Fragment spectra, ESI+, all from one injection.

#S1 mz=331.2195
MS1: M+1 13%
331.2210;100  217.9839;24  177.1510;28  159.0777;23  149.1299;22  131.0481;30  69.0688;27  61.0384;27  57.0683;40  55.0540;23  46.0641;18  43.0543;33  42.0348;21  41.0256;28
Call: Small ions: 69.0688 C5H9+, 57.0683 C4H9+, 55.0540 C4H7+, 46.0641 C2H8N+, 43.0543 C3H7+, 42.0348 C2H4N+. No formula scored well. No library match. Retention 12.0 min. Energy setting: 20.

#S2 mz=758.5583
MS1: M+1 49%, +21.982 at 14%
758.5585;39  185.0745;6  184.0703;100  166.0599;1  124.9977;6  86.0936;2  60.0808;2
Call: Probably PC 34:2, C42H80NO8P, as [M+H]+. This scan alone may not settle the call. Retention 11.8 min. Energy setting: 20.
Fragment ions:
- 124.9977 C2H6O4P+
- 184.0703 C5H15NO4P+
- 758.5585 C42H81NO8P+ (precursor)

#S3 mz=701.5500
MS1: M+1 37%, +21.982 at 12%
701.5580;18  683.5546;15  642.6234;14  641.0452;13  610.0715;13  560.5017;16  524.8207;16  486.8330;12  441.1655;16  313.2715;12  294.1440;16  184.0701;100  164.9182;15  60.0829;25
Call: Best ion formula, uncertain: C39H78N2O6P+. Retention 11.9 min. Energy setting: 20.

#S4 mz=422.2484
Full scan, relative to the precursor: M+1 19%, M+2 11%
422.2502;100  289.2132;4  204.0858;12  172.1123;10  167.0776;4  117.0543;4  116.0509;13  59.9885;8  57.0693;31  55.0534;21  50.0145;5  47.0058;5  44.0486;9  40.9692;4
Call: Small ions: 57.0693 C4H9+, 55.0534 C4H7+, 44.0486 C2H6N+. No formula scored well. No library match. Retention 11.9 min. Energy setting: 20.

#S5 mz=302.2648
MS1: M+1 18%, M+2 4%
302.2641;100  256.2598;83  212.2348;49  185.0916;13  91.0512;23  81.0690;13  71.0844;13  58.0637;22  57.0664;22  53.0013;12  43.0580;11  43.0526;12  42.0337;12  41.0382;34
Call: C17H36NO3+; most likely C17H35NO3 as [M+H]+. No structure assigned. This scan alone may not settle the call. Retention 11.7 min. Energy setting: 20.
Fragment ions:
- 41.0382 C3H5+
- 42.0337 C2H4N+
- 43.0526 C3H7+
- 53.0013 C3HO+
- 58.0637 C3H8N+
- 71.0844 C5H11+
- 81.0690 C6H9+
- 212.2348 C14H30N+ loss of C3H6O3
- 256.2598 C16H34NO+ loss of CH2O2
- 302.2641 C17H36NO3+ (precursor)

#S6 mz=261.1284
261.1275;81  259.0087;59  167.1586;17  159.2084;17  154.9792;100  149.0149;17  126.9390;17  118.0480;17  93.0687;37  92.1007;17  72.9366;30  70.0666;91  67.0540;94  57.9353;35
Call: Small ions: 70.0666 C4H8N+. No formula scored well. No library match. The spectrum may be mixed. Retention 11.9 min. Energy setting: 20.

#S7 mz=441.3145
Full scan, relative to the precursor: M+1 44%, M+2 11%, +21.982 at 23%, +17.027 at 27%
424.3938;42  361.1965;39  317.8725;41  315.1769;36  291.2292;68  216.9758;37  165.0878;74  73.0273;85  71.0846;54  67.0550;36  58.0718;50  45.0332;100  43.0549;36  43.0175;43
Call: Small ions: 73.0273 C3H5O2+, 71.0846 C5H11+, 67.0550 C5H7+, 45.0332 C2H5O+, 43.0549 C3H7+, 43.0175 C2H3O+. No formula scored well. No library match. Retention 12.1 min. Energy setting: 20.

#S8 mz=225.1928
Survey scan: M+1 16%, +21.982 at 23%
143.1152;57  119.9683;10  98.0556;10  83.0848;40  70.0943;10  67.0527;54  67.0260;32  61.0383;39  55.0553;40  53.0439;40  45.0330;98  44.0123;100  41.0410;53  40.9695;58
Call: Likely Dicyclohexylurea, O=C(NC1CCCCC1)NC1CCCCC1 (C13H24N2O, [M+H]+). Retention 12.1 min. Energy setting: 20.
Ranked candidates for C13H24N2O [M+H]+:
- Dicyclohexylurea, O=C(NC1CCCCC1)NC1CCCCC1: 84%
- other: 16%
Fragment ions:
- 44.0123 CH2NO+
- 45.0330 C2H5O+
- 55.0553 C4H7+
- 67.0527 C5H7+
- 83.0848 C6H11+ from *C1CCCCC1

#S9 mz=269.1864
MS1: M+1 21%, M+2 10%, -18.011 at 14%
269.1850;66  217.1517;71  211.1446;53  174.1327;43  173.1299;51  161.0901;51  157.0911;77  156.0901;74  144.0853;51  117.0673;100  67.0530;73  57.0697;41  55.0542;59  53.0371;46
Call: Small ions: 57.0697 C4H9+, 55.0542 C4H7+. No formula scored well. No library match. Retention 11.8 min. Energy setting: 20.

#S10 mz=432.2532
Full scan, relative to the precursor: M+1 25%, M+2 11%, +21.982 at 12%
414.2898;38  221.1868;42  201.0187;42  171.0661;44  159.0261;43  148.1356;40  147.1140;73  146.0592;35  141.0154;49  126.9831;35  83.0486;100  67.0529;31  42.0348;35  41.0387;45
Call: Best ion formula, uncertain: C21H38NO8+. This scan alone may not settle the call. Retention 11.8 min. Energy setting: 20.
Fragment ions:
- 41.0387 C3H5+
- 42.0348 C2H4N+
- 67.0529 C5H7+
- 83.0486 C5H7O+
- 146.0592 C9H8NO+
- 159.0261 C6H7O5+
- 171.0661 C8H11O4+
- 221.1868 C15H25O+

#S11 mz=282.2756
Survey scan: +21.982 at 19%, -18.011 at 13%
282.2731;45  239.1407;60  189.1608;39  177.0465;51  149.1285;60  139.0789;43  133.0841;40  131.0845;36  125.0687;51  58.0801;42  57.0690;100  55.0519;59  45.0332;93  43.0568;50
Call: Small ions: 57.0690 C4H9+, 45.0332 C2H5O+. No formula scored well. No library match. Retention 11.9 min. Energy setting: 20.

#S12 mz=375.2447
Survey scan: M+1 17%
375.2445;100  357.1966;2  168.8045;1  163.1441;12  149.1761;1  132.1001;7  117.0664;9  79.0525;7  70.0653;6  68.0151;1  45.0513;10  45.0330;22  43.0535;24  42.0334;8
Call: Small ions: 70.0653 C4H8N+, 45.0330 C2H5O+, 43.0535 C3H7+, 42.0334 C2H4N+. Tentative formulas, best first: C18H35N2O6+ (68% of fragment height). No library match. Retention 11.8 min. Energy setting: 20.

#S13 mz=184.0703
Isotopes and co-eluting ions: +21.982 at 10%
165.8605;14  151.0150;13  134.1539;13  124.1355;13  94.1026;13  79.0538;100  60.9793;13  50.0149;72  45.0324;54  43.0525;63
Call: Best ion formula, uncertain: C5H15NO4P+. Possibly formed in the source. Retention 11.9 min. Energy setting: 20.
Fragment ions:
- 43.0525 C3H7+
- 45.0324 C2H5O+

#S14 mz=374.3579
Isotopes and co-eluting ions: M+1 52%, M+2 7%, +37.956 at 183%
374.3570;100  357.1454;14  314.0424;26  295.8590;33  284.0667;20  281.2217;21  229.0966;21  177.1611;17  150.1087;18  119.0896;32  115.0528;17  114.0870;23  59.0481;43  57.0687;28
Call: Small ions: 59.0481 C3H7O+, 57.0687 C4H9+. No formula scored well. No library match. Retention 11.8 min. Energy setting: 20.

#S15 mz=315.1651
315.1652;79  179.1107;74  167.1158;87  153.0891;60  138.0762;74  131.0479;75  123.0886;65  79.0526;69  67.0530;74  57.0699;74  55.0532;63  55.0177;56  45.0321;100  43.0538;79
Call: Small ions: 57.0699 C4H9+, 55.0532 C4H7+, 55.0177 C3H3O+, 45.0321 C2H5O+, 43.0538 C3H7+. No formula scored well. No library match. Retention 12.1 min. Energy setting: 20.

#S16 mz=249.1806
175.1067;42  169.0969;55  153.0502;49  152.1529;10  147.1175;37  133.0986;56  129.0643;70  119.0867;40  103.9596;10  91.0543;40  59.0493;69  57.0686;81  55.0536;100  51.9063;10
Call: Best ion formula, uncertain: C16H25O2+. This spectrum alone may not be enough to confirm it. Retention 11.8 min. Energy setting: 20.
Fragment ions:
- 55.0536 C4H7+
- 57.0686 C4H9+
- 59.0493 C3H7O+
- 91.0543 C7H7+
- 119.0867 C9H11+
- 133.0986 C10H13+
- 147.1175 C11H15+

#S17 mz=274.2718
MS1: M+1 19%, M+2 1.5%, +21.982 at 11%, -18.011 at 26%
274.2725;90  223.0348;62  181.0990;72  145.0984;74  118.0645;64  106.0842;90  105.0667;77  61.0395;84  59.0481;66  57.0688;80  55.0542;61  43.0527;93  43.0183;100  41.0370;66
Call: Best ion formula, uncertain: C16H36NO2+. This spectrum alone may not be enough to confirm it. Retention 12.1 min. Energy setting: 20.
Ranked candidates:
- Lauryldiethanolamine, CCCCCCCCCCCCN(CCO)CCO as [M+H]+: 28%
- Palmitic acid, CCCCCCCCCCCCCCCC(=O)O as [M+NH4]+: 9%
- other: 63%
Fragment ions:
- 41.0370 C3H5+
- 43.0183 C2H3O+
- 43.0527 C3H7+
- 55.0542 C4H7+
- 57.0688 C4H9+
- 59.0481 C3H7O+
- 106.0842 C4H12NO2+
- 274.2725 C16H36NO2+ (precursor)

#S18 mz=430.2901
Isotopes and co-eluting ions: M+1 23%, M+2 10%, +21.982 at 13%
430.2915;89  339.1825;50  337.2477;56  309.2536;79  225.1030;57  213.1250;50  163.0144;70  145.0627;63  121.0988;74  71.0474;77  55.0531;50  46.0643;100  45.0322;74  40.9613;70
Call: Best ion formula, uncertain: C26H40NO4+. This scan alone may not settle the call. Retention 12.2 min. Energy setting: 20.
Fragment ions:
- 45.0322 C2H5O+
- 46.0643 C2H8N+
- 55.0531 C4H7+
- 71.0474 C4H7O+
- 121.0988 C9H13+
- 145.0627 C10H9O+
- 213.1250 C15H17O+
- 309.2536 C23H33+
- 337.2477 C24H33O+ loss of C2H7NO3
- 430.2915 C26H40NO4+ (precursor)

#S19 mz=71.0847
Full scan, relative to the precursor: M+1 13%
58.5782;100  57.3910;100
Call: Ion formula C5H11+; adduct and structure open. Possibly formed in the source. Some main peaks are unassigned, so the spectrum may be mixed. Retention 12.1 min. Energy setting: 20.

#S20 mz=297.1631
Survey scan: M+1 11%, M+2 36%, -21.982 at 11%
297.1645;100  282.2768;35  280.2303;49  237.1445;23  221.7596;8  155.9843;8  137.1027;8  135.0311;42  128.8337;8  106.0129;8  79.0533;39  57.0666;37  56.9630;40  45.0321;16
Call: Precursor loses C2H4O2 to 237.1445. Small ions: 45.0321 C2H5O+. No formula scored well. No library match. Retention 12.0 min. Energy setting: 20.

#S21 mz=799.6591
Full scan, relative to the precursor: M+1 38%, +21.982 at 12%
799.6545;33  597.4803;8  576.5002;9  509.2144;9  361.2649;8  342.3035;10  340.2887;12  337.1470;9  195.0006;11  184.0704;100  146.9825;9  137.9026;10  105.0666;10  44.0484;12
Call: C46H92N2O6P+; most likely C46H91N2O6P as [M+H]+. No structure assigned. Retention 12.0 min. Energy setting: 20.
Fragment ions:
- 44.0484 C2H6N+
- 105.0666 C3H9N2O2+
- 146.9825 C4H4O4P+
- 184.0704 C5H15NO4P+

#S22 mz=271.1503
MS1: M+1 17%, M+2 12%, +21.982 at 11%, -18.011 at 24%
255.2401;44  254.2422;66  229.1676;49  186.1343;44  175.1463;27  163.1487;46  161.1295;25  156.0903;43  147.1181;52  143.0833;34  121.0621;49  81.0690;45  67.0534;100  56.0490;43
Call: Small ions: 163.1487 C12H19+, 56.0490 C3H6N+. No formula scored well. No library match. Retention 11.8 min. Energy setting: 20.

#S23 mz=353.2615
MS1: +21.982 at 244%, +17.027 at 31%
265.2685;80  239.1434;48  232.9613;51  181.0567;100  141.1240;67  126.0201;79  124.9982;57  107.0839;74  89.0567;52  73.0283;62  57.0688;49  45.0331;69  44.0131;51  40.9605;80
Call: Small ions: 73.0283 C3H5O2+, 57.0688 C4H9+, 45.0331 C2H5O+. No formula scored well. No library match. Retention 11.9 min. Energy setting: 20.

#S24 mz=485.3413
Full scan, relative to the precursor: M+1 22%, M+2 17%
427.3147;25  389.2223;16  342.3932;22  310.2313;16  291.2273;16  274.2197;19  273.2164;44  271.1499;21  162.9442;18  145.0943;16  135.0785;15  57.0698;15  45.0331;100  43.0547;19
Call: Best ion formula, uncertain: C27H49O7+. This scan alone may not settle the call. Some main peaks are unassigned, so the spectrum may be mixed. Retention 11.8 min. Energy setting: 20.

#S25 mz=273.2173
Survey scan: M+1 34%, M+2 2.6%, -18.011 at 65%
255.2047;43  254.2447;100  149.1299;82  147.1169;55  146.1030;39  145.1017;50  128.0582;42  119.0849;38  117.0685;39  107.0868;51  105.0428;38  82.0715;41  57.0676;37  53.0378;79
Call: Ion formula C19H29O+; adduct and structure open. This scan alone may not settle the call. Retention 11.8 min. Energy setting: 20.

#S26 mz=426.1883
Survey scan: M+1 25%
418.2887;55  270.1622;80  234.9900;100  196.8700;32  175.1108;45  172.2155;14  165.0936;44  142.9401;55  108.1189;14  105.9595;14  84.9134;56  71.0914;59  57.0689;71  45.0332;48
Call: Small ions: 57.0689 C4H9+, 45.0332 C2H5O+. No formula scored well. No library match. Retention 11.9 min. Energy setting: 20.

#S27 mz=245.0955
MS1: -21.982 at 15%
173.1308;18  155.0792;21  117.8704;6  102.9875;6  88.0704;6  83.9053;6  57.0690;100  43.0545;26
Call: Small ions: 57.0690 C4H9+, 43.0545 C3H7+. Tentative formulas, best first: C15H17OS+ (57% of fragment height). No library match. Retention 11.9 min. Energy setting: 20.

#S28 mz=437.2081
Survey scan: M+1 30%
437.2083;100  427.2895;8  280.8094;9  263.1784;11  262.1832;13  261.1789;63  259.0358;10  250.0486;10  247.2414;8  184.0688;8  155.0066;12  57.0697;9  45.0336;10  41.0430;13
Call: Best ion formula, uncertain: C21H34NaO8+. This scan alone may not settle the call. Retention 11.8 min. Energy setting: 20.
Fragment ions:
- 45.0336 C2H5O+
- 57.0697 C4H9+
- 247.2414 C18H31+
- 261.1789 C15H26NaO2+
- 437.2083 C21H34NaO8+ (precursor)

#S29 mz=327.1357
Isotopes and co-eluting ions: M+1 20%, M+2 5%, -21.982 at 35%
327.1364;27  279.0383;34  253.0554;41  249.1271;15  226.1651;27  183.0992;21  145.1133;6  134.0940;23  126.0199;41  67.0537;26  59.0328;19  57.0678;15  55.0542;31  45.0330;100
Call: Small ions: 57.0678 C4H9+, 55.0542 C4H7+, 45.0330 C2H5O+. No formula scored well. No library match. Retention 12.0 min. Energy setting: 20.

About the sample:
Species: Homo sapiens
MS platform: Bruker TIMS tof MS
Study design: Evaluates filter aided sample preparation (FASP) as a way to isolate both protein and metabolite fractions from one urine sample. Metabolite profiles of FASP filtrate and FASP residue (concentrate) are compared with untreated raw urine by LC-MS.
Extract: FASP filtrate
Material: urine
Sample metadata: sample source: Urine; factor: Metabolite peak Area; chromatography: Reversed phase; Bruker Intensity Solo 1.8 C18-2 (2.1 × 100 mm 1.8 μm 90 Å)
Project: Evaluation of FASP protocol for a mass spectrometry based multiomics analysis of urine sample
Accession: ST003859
